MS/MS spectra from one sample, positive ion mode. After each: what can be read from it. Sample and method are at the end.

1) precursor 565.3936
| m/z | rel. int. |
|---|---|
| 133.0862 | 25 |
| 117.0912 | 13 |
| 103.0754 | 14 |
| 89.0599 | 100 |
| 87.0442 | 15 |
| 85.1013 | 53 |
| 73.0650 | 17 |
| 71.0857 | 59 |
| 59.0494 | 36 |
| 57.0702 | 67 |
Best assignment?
Tentative formulas, best first: C29H57O10+ 0.44. Fragments with one fitting formula: 89.0599 C4H9O2+, 87.0442 C4H7O2+, 85.1013 C6H13+, 73.0650 C4H9O+, 71.0857 C5H11+, 59.0494 C3H7O+, 57.0702 C4H9+. Often a marker: 89.0599 (polyethylene glycol unit); isomers are possible. Observed at 21.3 min.

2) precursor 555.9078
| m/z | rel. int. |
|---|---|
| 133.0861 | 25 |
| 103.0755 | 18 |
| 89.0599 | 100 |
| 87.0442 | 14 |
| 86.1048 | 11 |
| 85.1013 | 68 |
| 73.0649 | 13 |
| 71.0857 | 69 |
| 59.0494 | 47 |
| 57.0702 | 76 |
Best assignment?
Fragments with one fitting formula: 89.0599 C4H9O2+, 87.0442 C4H7O2+, 85.1013 C6H13+, 71.0857 C5H11+, 59.0494 C3H7O+, 57.0702 C4H9+. Often a marker: 89.0599 (polyethylene glycol unit); isomers are possible. Observed at 21.3 min.

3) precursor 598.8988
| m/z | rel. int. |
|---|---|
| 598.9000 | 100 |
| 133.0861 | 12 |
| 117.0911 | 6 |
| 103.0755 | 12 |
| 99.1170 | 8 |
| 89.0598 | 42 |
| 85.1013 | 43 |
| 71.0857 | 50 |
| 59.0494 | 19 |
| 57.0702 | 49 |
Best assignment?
Fragments with one fitting formula: 99.1170 C7H15+, 89.0598 C4H9O2+, 85.1013 C6H13+, 71.0857 C5H11+, 59.0494 C3H7O+, 57.0702 C4H9+. Often a marker: 89.0598 (polyethylene glycol unit); isomers are possible. Observed at 21.3 min.

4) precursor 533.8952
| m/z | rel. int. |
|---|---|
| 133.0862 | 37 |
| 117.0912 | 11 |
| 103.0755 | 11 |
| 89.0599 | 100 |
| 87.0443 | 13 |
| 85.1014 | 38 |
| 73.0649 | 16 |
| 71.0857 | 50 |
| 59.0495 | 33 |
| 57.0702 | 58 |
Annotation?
Fragments with one fitting formula: 133.0862 C6H13O3+, 117.0912 C6H13O2+, 89.0599 C4H9O2+, 87.0443 C4H7O2+, 85.1014 C6H13+, 71.0857 C5H11+, 59.0495 C3H7O+, 57.0702 C4H9+. Often a marker: 133.0862 (polyethylene glycol unit), 89.0599 (polyethylene glycol unit); isomers are possible. Observed at 21.3 min.

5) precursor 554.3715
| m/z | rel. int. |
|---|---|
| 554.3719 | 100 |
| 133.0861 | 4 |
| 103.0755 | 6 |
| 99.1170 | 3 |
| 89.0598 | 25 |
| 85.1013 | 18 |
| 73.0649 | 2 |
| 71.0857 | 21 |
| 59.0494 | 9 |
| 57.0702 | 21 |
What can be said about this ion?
Tentative formulas, best first: C30H52NO8+ 0.16. Fragments with one fitting formula: 99.1170 C7H15+, 89.0598 C4H9O2+, 85.1013 C6H13+, 71.0857 C5H11+, 59.0494 C3H7O+, 57.0702 C4H9+. Often a marker: 89.0598 (polyethylene glycol unit); isomers are possible. Observed at 21.4 min.

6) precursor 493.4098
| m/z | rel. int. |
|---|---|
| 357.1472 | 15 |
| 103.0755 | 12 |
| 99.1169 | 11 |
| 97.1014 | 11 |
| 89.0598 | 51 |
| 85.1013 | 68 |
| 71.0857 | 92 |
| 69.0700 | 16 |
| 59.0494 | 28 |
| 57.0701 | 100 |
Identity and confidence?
Ion formula probably C27H57O7+. Estimated probability 0.70. Observed at 21.5 min.
Structure candidates for C27H56O7 [M+H]+, most likely first: CCCCCCCCCCCCOCC(C)OCC(C)OCC(C)OCCOCCOCCO 0.30; CCCCCCCCCCCCCOCC(C)OCC(C)OCCOCCOCCOCCO 0.05; something else 0.65
Peak assignments: 57.0701 = C4H9+; 59.0494 = C3H7O+; 69.0700 = C5H9+; 71.0857 = C5H11+; 85.1013 = C6H13+; 97.1014 = C7H13+; 99.1169 = C7H15+; 103.0755 = C5H11O2+

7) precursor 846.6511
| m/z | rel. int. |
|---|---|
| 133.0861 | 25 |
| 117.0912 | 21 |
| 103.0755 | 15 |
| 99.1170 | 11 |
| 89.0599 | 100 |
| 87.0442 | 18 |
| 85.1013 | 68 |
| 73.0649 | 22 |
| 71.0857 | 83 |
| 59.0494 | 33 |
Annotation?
Likely formula C43H88O14 ([M+NH4]+, ion C43H92NO14+). Estimated probability 0.75. Observed at 21.5 min.
Peak assignments: 59.0494 = C3H7O+; 71.0857 = C5H11+; 73.0649 = C4H9O+; 85.1013 = C6H13+; 87.0442 = C4H7O2+; 89.0599 = C4H9O2+; 99.1170 = C7H15+; 103.0755 = C5H11O2+; 117.0912 = C6H13O2+; 133.0861 = C6H13O3+

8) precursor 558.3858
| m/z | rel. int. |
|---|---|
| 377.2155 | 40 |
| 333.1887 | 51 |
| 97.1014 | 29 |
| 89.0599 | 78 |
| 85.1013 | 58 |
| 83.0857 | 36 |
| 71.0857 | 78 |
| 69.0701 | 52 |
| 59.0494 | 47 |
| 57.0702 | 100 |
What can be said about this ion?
Fragments with one fitting formula: 97.1014 C7H13+, 89.0599 C4H9O2+, 85.1013 C6H13+, 83.0857 C6H11+, 71.0857 C5H11+, 69.0701 C5H9+, 59.0494 C3H7O+, 57.0702 C4H9+. Often a marker: 89.0599 (polyethylene glycol unit); isomers are possible. Observed at 21.6 min.

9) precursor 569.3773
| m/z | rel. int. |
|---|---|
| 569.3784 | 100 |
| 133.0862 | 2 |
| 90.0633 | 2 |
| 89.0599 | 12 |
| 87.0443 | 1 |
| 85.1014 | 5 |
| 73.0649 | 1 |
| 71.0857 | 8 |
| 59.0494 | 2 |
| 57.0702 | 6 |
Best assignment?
Tentative formulas, best first: C30H53N2O8+ 0.09. Fragments with one fitting formula: 133.0862 C6H13O3+, 89.0599 C4H9O2+, 87.0443 C4H7O2+, 85.1014 C6H13+, 73.0649 C4H9O+, 71.0857 C5H11+, 59.0494 C3H7O+, 57.0702 C4H9+. Often a marker: 133.0862 (polyethylene glycol unit), 89.0599 (polyethylene glycol unit); isomers are possible. Observed at 21.8 min.

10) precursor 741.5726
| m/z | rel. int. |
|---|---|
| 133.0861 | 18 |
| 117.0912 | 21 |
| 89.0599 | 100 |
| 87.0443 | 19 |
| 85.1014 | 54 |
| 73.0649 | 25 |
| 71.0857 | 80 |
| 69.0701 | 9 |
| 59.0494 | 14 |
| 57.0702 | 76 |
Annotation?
Ion formula probably C39H81O12+. This ion alone may not settle the call. Estimated probability 0.77. Observed at 21.9 min.
Peak assignments: 57.0702 = C4H9+; 59.0494 = C3H7O+; 69.0701 = C5H9+; 71.0857 = C5H11+; 73.0649 = C4H9O+; 85.1014 = C6H13+; 87.0443 = C4H7O2+; 89.0599 = C4H9O2+; 117.0912 = C6H13O2+; 133.0861 = C6H13O3+

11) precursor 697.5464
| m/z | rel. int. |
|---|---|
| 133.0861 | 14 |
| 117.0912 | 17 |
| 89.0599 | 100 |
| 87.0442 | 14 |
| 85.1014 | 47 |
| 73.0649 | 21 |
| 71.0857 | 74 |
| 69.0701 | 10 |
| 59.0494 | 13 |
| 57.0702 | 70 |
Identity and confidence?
Ion formula probably C37H77O11+. This ion alone may not settle the call. Estimated probability 0.86. Observed at 21.9 min.
Peak assignments: 57.0702 = C4H9+; 59.0494 = C3H7O+; 69.0701 = C5H9+; 71.0857 = C5H11+; 73.0649 = C4H9O+; 85.1014 = C6H13+; 87.0442 = C4H7O2+; 117.0912 = C6H13O2+

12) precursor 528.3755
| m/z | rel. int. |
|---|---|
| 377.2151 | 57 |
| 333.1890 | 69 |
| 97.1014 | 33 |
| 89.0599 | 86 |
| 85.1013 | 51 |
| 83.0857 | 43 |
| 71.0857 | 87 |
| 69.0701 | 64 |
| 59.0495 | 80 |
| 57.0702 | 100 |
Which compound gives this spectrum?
Fragments with one fitting formula: 97.1014 C7H13+, 89.0599 C4H9O2+, 85.1013 C6H13+, 83.0857 C6H11+, 71.0857 C5H11+, 69.0701 C5H9+, 59.0495 C3H7O+, 57.0702 C4H9+. Often a marker: 89.0599 (polyethylene glycol unit); isomers are possible. Observed at 22.0 min.

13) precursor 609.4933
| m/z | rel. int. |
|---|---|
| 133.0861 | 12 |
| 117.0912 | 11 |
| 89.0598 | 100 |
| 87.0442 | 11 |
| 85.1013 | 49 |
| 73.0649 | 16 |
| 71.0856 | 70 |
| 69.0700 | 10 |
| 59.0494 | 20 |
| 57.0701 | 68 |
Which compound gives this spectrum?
Tentatively CCCCCCCCCCCCOCC(C)OCC(C)OCC(C)OCC(C)OCC(C)OCCOCCOCCO or a related isomer (C33H68O9, [M+H]+). Estimated probability 0.52. Observed at 22.1 min.
Structure candidates for C33H68O9 [M+H]+, most likely first: CCCCCCCCCCCCOCC(C)OCC(C)OCC(C)OCC(C)OCC(C)OCCOCCOCCO 0.36; something else 0.64
Peak assignments: 57.0701 = C4H9+; 59.0494 = C3H7O+; 69.0700 = C5H9+; 71.0856 = C5H11+; 73.0649 = C4H9O+; 85.1013 = C6H13+; 87.0442 = C4H7O2+; 117.0912 = C6H13O2+

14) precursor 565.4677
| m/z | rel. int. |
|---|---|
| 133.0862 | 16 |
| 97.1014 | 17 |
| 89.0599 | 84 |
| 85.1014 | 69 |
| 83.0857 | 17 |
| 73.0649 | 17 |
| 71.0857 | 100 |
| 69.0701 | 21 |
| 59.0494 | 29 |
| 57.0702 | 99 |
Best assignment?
Likely formula C31H64O8 ([M+H]+, ion C31H65O8+). Estimated probability 0.94. Observed at 22.3 min.
Structure candidates for C31H64O8 [M+H]+, most likely first: CCCCCCCCCCCCCOCC(C)OCC(C)OCC(C)OCC(C)OCCOCCOCCO 0.22; CCCCCCCCCCCCOCC(C)OCC(C)OCC(C)OCC(C)OCC(C)OCCOCCO 0.09; CCCCCCCCCCCCCCOCC(C)OCC(C)OCC(C)OCCOCCOCCOCCO 0.04; CCCCCCCCCCCCCCCOCC(C)OCC(C)OCCOCCOCCOCCOCCO 0.03; something else 0.62
Peak assignments: 57.0702 = C4H9+; 59.0494 = C3H7O+; 69.0701 = C5H9+; 71.0857 = C5H11+; 73.0649 = C4H9O+; 83.0857 = C6H11+; 85.1014 = C6H13+; 97.1014 = C7H13+

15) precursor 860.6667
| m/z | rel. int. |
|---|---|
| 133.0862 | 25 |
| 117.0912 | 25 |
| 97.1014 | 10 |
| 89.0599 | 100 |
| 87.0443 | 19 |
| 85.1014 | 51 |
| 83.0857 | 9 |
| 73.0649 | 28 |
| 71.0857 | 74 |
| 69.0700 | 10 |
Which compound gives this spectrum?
Tentatively CCCCCCCCCCCCCCCCCCOCCOCCOCCOCCOCCOCCOCCOCCOCCOCCOCCOCCOCCO or a related isomer (C44H90O14, [M+NH4]+). Estimated probability 0.52. Observed at 22.3 min.
Structure candidates for C44H90O14 [M+NH4]+, most likely first: CCCCCCCCCCCCCCCCCCOCCOCCOCCOCCOCCOCCOCCOCCOCCOCCOCCOCCOCCO 0.50; something else 0.50
Peak assignments: 69.0700 = C5H9+; 71.0857 = C5H11+; 73.0649 = C4H9O+; 83.0857 = C6H11+; 85.1014 = C6H13+; 87.0443 = C4H7O2+; 89.0599 = C4H9O2+; 97.1014 = C7H13+; 117.0912 = C6H13O2+; 133.0862 = C6H13O3+

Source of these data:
MS platform: Q Exactive HF
Preparation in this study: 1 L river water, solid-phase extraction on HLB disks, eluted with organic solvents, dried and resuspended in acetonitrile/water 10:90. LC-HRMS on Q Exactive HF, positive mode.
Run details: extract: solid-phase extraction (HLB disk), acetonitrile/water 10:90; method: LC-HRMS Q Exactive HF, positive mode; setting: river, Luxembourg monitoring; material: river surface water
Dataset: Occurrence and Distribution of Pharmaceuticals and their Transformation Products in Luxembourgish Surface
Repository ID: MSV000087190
